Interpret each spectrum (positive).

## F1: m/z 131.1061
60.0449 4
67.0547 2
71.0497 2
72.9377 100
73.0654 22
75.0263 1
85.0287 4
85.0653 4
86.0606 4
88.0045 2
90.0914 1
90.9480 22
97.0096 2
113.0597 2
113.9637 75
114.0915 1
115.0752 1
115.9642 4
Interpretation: Ion C7H15O2+, likely [M+H]+ of C7H14O2; structure open. Much of the strong signal is not assigned to this ion. Retention 49 s.

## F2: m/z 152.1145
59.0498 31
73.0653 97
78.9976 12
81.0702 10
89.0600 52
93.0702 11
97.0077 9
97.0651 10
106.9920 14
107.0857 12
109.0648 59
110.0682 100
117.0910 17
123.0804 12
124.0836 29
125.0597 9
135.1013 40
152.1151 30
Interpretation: Tentative composition C10H15O+. What was isolated is the M+1 isotope of that ion. Retention 187 s.

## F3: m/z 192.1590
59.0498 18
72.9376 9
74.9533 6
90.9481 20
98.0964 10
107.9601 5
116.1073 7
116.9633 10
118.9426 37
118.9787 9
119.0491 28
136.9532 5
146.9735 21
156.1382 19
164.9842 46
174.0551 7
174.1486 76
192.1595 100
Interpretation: Ion C9H22NO3+, likely [M+H]+ of C9H21NO3; structure open. Retention 103 s.

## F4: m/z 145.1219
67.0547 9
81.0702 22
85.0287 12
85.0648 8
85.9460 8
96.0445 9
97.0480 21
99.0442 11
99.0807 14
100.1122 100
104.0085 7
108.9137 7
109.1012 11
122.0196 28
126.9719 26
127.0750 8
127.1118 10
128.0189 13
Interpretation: Ion C8H17O2+, likely [M+H]+ of C8H16O2; structure open. Much of the strong signal is not assigned to this ion. Retention 133 s.

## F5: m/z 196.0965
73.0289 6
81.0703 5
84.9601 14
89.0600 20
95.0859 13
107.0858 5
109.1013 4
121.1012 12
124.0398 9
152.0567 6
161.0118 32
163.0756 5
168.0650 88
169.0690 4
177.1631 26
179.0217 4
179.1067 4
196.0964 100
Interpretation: Ion C10H14NO3+, likely [M]+ of C10H14NO3; structure open. Retention 82 s.
Ranked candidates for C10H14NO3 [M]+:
- 0.13 CCOC(=O)c1ccc[n+](CCO)c1 (in silico)
- 0.07 CCOC(=O)c1cc[n+](CCO)cc1 (in silico)
- 0.80 none of these
Peak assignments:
- 196.0964: C10H14NO3+ precursor
- 168.0650: C8H10NO3+
- 124.0398: C6H6NO2+
- 121.1012: C9H13+
- 109.1013: C8H13+
- 107.0858: C8H11+
- 95.0859: C7H11+
- 89.0600: C4H9O2+
- 81.0703: C6H9+
- 73.0289: C3H5O2+

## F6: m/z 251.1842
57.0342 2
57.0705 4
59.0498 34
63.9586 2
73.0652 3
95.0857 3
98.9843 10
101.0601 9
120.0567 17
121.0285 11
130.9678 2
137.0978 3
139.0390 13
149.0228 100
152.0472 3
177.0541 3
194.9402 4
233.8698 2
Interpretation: Tentative composition C12H27O5+. The call may need more than this one scan. Much of the strong signal is not assigned to this ion. Retention 222 s.

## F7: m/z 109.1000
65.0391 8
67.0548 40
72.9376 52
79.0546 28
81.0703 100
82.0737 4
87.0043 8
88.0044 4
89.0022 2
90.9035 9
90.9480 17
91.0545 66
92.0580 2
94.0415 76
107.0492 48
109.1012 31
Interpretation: Tentative composition C8H13+. Retention 155 s.

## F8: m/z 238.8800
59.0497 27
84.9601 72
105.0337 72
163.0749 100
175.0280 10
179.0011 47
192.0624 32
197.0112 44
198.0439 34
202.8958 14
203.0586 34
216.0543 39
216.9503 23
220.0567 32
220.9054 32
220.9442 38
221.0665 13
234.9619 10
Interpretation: Formula: undetermined. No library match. Retention 72 s.

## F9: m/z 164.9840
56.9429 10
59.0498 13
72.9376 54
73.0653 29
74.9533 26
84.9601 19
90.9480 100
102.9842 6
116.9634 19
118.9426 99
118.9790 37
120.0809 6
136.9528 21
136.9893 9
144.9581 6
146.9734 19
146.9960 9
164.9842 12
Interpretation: Reads as inorganic or metal-containing ion. Retention 105 s.

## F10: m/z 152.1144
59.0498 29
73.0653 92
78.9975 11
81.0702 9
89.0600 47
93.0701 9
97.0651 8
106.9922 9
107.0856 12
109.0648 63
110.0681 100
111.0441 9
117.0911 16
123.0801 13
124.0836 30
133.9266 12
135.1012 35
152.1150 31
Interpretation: Tentative composition C10H15O+. What was isolated is the M+1 isotope of that ion. Retention 150 s.

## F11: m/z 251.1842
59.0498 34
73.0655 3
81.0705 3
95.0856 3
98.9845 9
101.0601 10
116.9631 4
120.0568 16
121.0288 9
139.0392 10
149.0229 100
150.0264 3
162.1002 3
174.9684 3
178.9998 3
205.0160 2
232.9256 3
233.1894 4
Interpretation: By mass alone: 59.0498 C3H7O+. Formula: undetermined. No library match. Retention 107 s.

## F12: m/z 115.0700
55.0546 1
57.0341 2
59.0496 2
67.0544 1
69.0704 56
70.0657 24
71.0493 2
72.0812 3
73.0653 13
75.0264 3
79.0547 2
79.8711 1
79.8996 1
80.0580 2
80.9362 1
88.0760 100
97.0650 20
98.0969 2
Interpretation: Formula: undetermined. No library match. Retention 32 s.

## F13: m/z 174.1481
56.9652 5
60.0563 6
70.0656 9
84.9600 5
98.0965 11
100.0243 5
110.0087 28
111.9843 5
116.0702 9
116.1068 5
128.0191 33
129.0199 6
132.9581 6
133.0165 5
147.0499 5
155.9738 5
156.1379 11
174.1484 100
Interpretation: The ion is C9H20NO2+. Retention 77 s.

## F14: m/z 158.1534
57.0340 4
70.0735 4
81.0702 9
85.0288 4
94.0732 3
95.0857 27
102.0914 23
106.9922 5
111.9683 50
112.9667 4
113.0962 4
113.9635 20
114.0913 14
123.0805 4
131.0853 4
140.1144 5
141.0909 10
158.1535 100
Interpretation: Tentative composition C9H20NO+. Retention 122 s.

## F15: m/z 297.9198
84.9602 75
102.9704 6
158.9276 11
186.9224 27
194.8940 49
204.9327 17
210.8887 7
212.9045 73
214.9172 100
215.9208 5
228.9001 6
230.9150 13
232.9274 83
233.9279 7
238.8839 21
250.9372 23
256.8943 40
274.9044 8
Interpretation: Reads as inorganic or metal-containing ion. Retention 68 s.

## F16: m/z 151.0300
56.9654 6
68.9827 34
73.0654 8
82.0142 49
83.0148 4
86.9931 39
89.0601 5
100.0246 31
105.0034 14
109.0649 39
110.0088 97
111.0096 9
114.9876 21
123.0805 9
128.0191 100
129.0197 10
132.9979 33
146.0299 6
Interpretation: By mass alone: 89.0601 C4H9O2+, 73.0654 C4H9O+. Formula: undetermined. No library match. Retention 70 s.

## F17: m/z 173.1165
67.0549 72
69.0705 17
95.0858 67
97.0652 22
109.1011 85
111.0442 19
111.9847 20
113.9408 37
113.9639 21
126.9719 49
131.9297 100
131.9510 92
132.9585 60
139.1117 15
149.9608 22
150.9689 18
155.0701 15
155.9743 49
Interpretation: Ion C9H17O3+, likely [M+H]+ of C9H16O3; structure open. Retention 59 s.

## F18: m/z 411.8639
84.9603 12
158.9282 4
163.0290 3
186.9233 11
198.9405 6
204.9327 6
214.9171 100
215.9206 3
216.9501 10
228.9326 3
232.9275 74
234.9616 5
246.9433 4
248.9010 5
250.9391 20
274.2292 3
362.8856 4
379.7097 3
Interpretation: Reads as inorganic or metal-containing ion. Retention 67 s.

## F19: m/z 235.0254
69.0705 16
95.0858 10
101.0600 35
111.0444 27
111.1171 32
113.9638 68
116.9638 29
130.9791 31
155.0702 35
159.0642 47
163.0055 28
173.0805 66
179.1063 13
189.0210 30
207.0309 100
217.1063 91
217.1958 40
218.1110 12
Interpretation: Reads as iron adduct ion (FeC7H15O5+). Retention 224 s.

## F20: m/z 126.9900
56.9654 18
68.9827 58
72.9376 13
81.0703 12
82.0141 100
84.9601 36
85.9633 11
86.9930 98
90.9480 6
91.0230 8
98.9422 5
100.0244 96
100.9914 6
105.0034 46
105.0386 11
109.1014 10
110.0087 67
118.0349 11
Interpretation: Formula: undetermined. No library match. Retention 70 s.

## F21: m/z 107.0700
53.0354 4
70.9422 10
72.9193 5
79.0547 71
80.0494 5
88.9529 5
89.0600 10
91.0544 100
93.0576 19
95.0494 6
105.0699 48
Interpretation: The ion is C4H11O3+. A better scan would help confirm this. Much of the strong signal is not assigned to this ion. Retention 1 s.

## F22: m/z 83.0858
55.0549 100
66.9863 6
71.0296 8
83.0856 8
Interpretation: The ion is C6H11+. A better scan would help confirm this. Retention 53 s.
Ranked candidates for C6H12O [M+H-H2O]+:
- 0.33 3-Hexen-1-ol, CCC=CCCO
- 0.07 1-hexen-3-ol, C=CC(O)CCC
- 0.06 Cyclohexanol, OC1CCCCC1
- 0.54 none of these
Peak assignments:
- 83.0856: C6H11+ precursor
- 55.0549: C4H7+

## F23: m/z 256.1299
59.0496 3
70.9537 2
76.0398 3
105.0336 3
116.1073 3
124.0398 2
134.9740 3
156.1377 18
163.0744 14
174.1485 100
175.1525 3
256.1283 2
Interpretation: Formula candidates: C9H23NO5P+ (score 0.16, explains 73%); C11H23KNO3+ (score 0.08, explains 77%). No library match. Retention 93 s.

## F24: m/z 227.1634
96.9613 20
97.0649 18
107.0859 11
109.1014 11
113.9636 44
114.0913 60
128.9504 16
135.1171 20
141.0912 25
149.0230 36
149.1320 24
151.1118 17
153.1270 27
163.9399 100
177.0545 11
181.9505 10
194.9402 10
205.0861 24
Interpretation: Tentative composition C13H23O3+. A better scan would help confirm this. Much of the strong signal is not assigned to this ion. Retention 41 s.

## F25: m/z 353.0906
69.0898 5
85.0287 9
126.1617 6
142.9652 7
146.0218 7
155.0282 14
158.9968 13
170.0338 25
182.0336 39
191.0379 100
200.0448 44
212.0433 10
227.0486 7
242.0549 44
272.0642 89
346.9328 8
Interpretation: Neutral losses: C6H10O5 to 191.0379. By mass alone: 85.0287 C4H5O2+. Formula: undetermined. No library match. Retention 83 s.

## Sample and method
Organisms in the study include: Bacteria, Fungi
Mass spectrometer: Q Exactive Plus
Setting: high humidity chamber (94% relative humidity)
Material: building material coupon swab
Dataset: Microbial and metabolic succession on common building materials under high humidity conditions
